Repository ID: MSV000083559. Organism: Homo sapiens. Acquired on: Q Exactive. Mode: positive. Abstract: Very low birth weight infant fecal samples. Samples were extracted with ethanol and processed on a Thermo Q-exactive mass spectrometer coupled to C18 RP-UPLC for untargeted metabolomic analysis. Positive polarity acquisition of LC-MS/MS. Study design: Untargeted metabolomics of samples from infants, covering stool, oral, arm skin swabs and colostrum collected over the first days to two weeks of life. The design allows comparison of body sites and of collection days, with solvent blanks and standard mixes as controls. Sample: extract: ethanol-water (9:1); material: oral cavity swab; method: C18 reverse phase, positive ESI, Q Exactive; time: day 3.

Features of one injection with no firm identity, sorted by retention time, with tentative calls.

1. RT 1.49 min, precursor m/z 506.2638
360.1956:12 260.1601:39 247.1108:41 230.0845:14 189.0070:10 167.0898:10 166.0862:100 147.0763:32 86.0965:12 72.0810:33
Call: Ion formula probably C21H40N5O7S+. Estimated probability 0.55.
Chance of each structure for C21H39N5O7S [M+H]+: 0.09 CCC(C)C(NC(=O)C(CCS(C)=O)NC(=O)C(N)C(C)C)C(=O)NC(CCC(N)=O)C(=O)O (in silico); 0.04 CCC(C)C(N)C(=O)NC(CCS(C)=O)C(=O)NC(C(=O)NC(CCC(N)=O)C(=O)O)C(C)C (in silico); 0.87 something else
Annotated peaks: 360.1956: C16H30N3O4S+; 260.1601: C11H22N3O4+; 230.0845: C10H16NO3S+; 166.0862: C9H12NO2+; 147.0763: C5H11N2O3+; 86.0965: C5H12N+; 72.0810: C4H10N+

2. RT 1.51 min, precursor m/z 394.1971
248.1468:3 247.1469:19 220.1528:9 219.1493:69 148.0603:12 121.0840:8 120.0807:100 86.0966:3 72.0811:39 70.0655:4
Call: Fragments with one fitting formula: 120.0807 C8H10N+, 72.0811 C4H10N+.

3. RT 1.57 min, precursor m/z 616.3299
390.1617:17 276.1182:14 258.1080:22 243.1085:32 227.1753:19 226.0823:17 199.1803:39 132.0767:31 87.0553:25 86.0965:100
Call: Fragments with one fitting formula: 87.0553 C3H7N2O+, 86.0965 C5H12N+.

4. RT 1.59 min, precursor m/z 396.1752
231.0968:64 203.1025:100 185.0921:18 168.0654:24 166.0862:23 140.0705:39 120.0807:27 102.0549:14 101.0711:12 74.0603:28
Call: Tentatively Thr-Glu-Phe, CC(O)C(N)C(=O)NC(CCC(=O)O)C(=O)NC(Cc1ccccc1)C(=O)O or a related isomer (C18H25N3O7, [M+H]+). Estimated probability 0.50.
Chance of each structure for C18H25N3O7 [M+H]+: 0.50 Thr-Glu-Phe, CC(O)C(N)C(=O)NC(CCC(=O)O)C(=O)NC(Cc1ccccc1)C(=O)O; 0.06 Glu-Thr-Phe, CC(O)C(NC(=O)C(N)CCC(=O)O)C(=O)NC(Cc1ccccc1)C(=O)O; 0.44 something else
Annotated peaks: 231.0968: C9H15N2O5+; 203.1025: C8H15N2O4+; 185.0921: C8H13N2O3+; 168.0654: C8H10NO3+; 166.0862: C9H12NO2+; 140.0705: C7H10NO2+; 120.0807: C8H10N+; 102.0549: C4H8NO2+; 101.0711: C4H9N2O+; 74.0603: C3H8NO+

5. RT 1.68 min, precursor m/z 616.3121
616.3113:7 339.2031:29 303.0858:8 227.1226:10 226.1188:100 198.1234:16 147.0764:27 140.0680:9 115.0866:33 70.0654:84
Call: Ion formula probably C26H46N7O8S+. Estimated probability 0.58.
Chance of each structure for C26H45N7O8S [M+H]+: 0.11 CSCCC(NC(=O)C(CC(C)C)NC(=O)C(CCC(N)=O)NC(=O)C1CCCN1C(=O)C(N)CCC(N)=O)C(=O)O (in silico); 0.89 something else
Annotated peaks: 616.3113: C26H46N7O8S+ precursor; 226.1188: C10H16N3O3+; 198.1234: C9H16N3O2+; 147.0764: C5H11N2O3+; 115.0866: C5H11N2O+; 70.0654: C4H8N+

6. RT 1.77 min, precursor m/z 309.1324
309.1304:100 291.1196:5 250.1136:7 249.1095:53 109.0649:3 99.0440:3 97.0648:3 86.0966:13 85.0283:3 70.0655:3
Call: Fragments with one fitting formula: 109.0649 C7H9O+, 86.0966 C5H12N+, 85.0283 C4H5O2+, 70.0655 C4H8N+.

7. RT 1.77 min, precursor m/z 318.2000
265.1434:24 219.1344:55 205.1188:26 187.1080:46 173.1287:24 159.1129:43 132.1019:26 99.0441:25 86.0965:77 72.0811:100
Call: Fragments with one fitting formula: 86.0965 C5H12N+, 72.0811 C4H10N+.

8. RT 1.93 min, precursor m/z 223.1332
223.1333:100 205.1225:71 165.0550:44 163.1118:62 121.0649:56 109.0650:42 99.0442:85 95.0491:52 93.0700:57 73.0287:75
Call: Ion formula C13H19O3+; adduct and structure open. A better scan would help confirm this. Estimated probability 0.98.
Annotated peaks: 223.1333: C13H19O3+ precursor; 205.1225: C13H17O2+; 165.0550: C9H9O3+; 163.1118: C11H15O+; 121.0649: C8H9O+; 109.0650: C7H9O+; 99.0442: C5H7O2+; 95.0491: C6H7O+; 93.0700: C7H9+; 73.0287: C3H5O2+

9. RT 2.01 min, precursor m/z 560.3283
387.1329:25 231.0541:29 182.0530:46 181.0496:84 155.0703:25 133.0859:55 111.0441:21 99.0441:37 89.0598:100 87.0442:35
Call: C24H50NO13+; most likely C24H46O13 as [M+NH4]+. No structure assigned. Estimated probability 0.78.
Annotated peaks: 181.0496: C9H9O4+; 155.0703: C8H11O3+; 133.0859: C6H13O3+; 111.0441: C6H7O2+; 99.0441: C5H7O2+; 89.0598: C4H9O2+; 87.0442: C4H7O2+

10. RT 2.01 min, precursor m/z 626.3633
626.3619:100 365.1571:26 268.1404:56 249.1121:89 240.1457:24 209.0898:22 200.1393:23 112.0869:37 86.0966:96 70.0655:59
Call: Fragments with one fitting formula: 86.0966 C5H12N+, 70.0655 C4H8N+.

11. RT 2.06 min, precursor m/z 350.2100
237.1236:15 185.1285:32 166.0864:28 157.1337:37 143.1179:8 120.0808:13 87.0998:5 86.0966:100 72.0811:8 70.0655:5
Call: [M+H]+ of C18H27N3O4; probably Ile-Ala-Phe, CCC(C)C(N)C(=O)NC(C)C(=O)NC(Cc1ccccc1)C(=O)O or a near isomer. Estimated probability 0.72.
Chance of each structure for C18H27N3O4 [M+H]+: 0.72 Ile-Ala-Phe, CCC(C)C(N)C(=O)NC(C)C(=O)NC(Cc1ccccc1)C(=O)O; 0.06 Leu-Ala-Phe, CC(C)CC(N)C(=O)NC(C)C(=O)NC(Cc1ccccc1)C(=O)O; 0.22 something else
Annotated peaks: 237.1236: C12H17N2O3+; 185.1285: C9H17N2O2+; 166.0864: C9H12NO2+; 157.1337: C8H17N2O+; 143.1179: C7H15N2O+; 120.0808: C8H10N+; 86.0966: C5H12N+; 72.0811: C4H10N+; 70.0655: C4H8N+

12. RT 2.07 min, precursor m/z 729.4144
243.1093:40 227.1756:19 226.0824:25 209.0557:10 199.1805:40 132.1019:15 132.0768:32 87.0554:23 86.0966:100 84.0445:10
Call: Fragments with one fitting formula: 87.0554 C3H7N2O+, 86.0966 C5H12N+, 84.0445 C4H6NO+.

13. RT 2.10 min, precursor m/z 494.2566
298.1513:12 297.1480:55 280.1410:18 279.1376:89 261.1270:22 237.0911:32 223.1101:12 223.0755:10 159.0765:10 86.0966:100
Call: Fragments with one fitting formula: 159.0765 C6H11N2O3+, 86.0966 C5H12N+.

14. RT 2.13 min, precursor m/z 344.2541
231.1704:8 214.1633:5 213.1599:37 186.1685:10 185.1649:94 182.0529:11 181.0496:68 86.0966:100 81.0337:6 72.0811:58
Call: Tentatively Val-Leu-Ile, CCC(C)C(NC(=O)C(CC(C)C)NC(=O)C(N)C(C)C)C(=O)O or a related isomer (C17H33N3O4, [M+H]+). Estimated probability 0.51.
Chance of each structure for C17H33N3O4 [M+H]+: 0.06 Val-Ile-Ile, CCC(C)C(NC(=O)C(NC(=O)C(N)C(C)C)C(C)CC)C(=O)O; 0.04 Val-Ile-Leu, CCC(C)C(NC(=O)C(N)C(C)C)C(=O)NC(CC(C)C)C(=O)O; 0.03 Val-Leu-Ile, CCC(C)C(NC(=O)C(CC(C)C)NC(=O)C(N)C(C)C)C(=O)O; 0.87 something else
Annotated peaks: 231.1704: C11H23N2O3+; 213.1599: C11H21N2O2+; 185.1649: C10H21N2O+; 181.0496: C9H9O4+; 86.0966: C5H12N+; 81.0337: C5H5O+; 72.0811: C4H10N+

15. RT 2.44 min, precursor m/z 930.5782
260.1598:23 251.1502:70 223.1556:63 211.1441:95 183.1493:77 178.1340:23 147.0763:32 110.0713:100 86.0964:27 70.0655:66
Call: Fragments with one fitting formula: 147.0763 C5H11N2O3+, 86.0964 C5H12N+, 70.0655 C4H8N+.

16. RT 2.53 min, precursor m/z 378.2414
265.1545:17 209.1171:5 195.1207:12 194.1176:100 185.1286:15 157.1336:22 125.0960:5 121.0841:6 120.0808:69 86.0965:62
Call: Fragments with one fitting formula: 120.0808 C8H10N+, 86.0965 C5H12N+. Formula candidates: C17H36N3O4S+, score 0.11.

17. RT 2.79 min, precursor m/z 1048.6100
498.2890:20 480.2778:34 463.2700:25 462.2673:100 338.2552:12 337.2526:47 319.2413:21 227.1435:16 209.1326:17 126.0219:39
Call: Ion formula probably C52H94N3O14S2+. This ion alone may not settle the call. Estimated probability 0.79.
Annotated peaks: 227.1435: C16H19O+; 126.0219: C2H8NO3S+

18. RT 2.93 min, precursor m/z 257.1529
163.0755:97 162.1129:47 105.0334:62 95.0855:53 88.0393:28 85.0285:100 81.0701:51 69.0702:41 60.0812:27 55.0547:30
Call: Ion formula probably C17H21O2+. Estimated probability 0.73.
Annotated peaks: 163.0755: C10H11O2+; 105.0334: C7H5O+; 95.0855: C7H11+; 85.0285: C4H5O2+; 81.0701: C6H9+; 69.0702: C5H9+; 55.0547: C4H7+

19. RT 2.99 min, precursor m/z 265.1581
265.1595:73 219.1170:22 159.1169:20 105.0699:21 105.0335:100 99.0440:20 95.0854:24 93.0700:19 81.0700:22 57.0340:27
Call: Ion formula probably C19H21O+. Estimated probability 0.66.
Annotated peaks: 265.1595: C19H21O+ precursor; 219.1170: C17H15+; 159.1169: C12H15+; 105.0699: C8H9+; 105.0335: C7H5O+; 95.0854: C7H11+; 93.0700: C7H9+; 81.0700: C6H9+; 57.0340: C3H5O+

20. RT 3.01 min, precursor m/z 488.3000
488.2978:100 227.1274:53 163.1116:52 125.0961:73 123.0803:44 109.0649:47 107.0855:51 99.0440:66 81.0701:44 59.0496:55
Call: Tentatively glycocholic acid, CC(CCC(=O)NCC(=O)O)C1CCC2C3C(O)CC4CC(O)CCC4(C)C3CC(O)C12C or a related isomer (C26H43NO6, [M+Na]+). This ion alone may not settle the call. Estimated probability 0.61.
Annotated peaks: 488.2978: C26H43NNaO6+ precursor; 227.1274: C12H19O4+; 163.1116: C11H15O+; 125.0961: C8H13O+; 123.0803: C8H11O+; 109.0649: C7H9O+; 107.0855: C8H11+; 99.0440: C5H7O2+; 81.0701: C6H9+; 59.0496: C3H7O+

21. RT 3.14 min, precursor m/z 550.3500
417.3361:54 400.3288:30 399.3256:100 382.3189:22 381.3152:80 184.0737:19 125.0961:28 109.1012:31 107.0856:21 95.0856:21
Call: Fragments with one fitting formula: 109.1012 C8H13+, 107.0856 C8H11+, 95.0856 C7H11+.

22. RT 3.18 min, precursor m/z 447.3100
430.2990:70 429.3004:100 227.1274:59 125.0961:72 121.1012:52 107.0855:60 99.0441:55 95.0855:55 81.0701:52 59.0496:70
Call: Ion formula probably C27H43O5+. Estimated probability 0.87.
Annotated peaks: 429.3004: C27H41O4+; 227.1274: C12H19O4+; 125.0961: C8H13O+; 121.1012: C9H13+; 107.0855: C8H11+; 99.0441: C5H7O2+; 95.0855: C7H11+; 81.0701: C6H9+; 59.0496: C3H7O+

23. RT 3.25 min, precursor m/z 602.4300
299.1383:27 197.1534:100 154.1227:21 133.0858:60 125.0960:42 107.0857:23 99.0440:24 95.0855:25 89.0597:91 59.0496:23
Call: Fragments with one fitting formula: 107.0857 C8H11+, 95.0855 C7H11+, 89.0597 C4H9O2+, 59.0496 C3H7O+.

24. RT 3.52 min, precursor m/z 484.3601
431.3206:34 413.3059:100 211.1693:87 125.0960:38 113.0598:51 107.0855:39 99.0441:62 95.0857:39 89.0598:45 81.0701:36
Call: Fragments with one fitting formula: 107.0855 C8H11+, 95.0857 C7H11+, 89.0598 C4H9O2+, 81.0701 C6H9+.

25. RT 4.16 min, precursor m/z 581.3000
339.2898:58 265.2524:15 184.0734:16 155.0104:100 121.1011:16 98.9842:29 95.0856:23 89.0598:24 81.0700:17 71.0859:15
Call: Fragments with one fitting formula: 121.1011 C9H13+, 95.0856 C7H11+, 89.0598 C4H9O2+, 81.0700 C6H9+, 71.0859 C5H11+.

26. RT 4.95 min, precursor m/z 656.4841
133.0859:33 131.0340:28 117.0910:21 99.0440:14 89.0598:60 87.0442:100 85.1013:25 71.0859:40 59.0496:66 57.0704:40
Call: Fragments with one fitting formula: 89.0598 C4H9O2+, 87.0442 C4H7O2+, 85.1013 C6H13+, 71.0859 C5H11+, 59.0496 C3H7O+, 57.0704 C4H9+.

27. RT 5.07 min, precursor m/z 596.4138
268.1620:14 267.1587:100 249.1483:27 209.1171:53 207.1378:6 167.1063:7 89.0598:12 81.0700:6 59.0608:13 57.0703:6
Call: Fragments with one fitting formula: 89.0598 C4H9O2+, 81.0700 C6H9+, 59.0608 C2H7N2+, 57.0703 C4H9+.

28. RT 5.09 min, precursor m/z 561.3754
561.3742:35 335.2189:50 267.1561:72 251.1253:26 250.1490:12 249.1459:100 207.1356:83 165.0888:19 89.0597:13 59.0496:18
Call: Ion formula probably C31H54NaO7+. Estimated probability 0.53.
Annotated peaks: 561.3742: C31H54NaO7+ precursor; 335.2189: C18H32NaO4+; 267.1561: C13H24NaO4+; 251.1253: C12H20NaO4+; 249.1459: C13H22NaO3+; 207.1356: C11H20NaO2+; 165.0888: C8H14NaO2+; 59.0496: C3H7O+

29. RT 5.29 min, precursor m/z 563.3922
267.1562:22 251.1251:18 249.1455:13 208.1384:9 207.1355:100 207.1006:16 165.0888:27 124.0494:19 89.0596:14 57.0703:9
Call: Fragments with one fitting formula: 89.0596 C4H9O2+, 57.0703 C4H9+.

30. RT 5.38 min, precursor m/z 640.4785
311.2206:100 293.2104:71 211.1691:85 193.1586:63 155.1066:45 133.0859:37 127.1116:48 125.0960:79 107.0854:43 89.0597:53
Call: Ion formula probably C36H66NO8+. Estimated probability 0.55.
Annotated peaks: 311.2206: C18H31O4+; 293.2104: C18H29O3+; 211.1691: C13H23O2+; 193.1586: C13H21O+; 155.1066: C9H15O2+; 127.1116: C8H15O+; 125.0960: C8H13O+; 107.0854: C8H11+
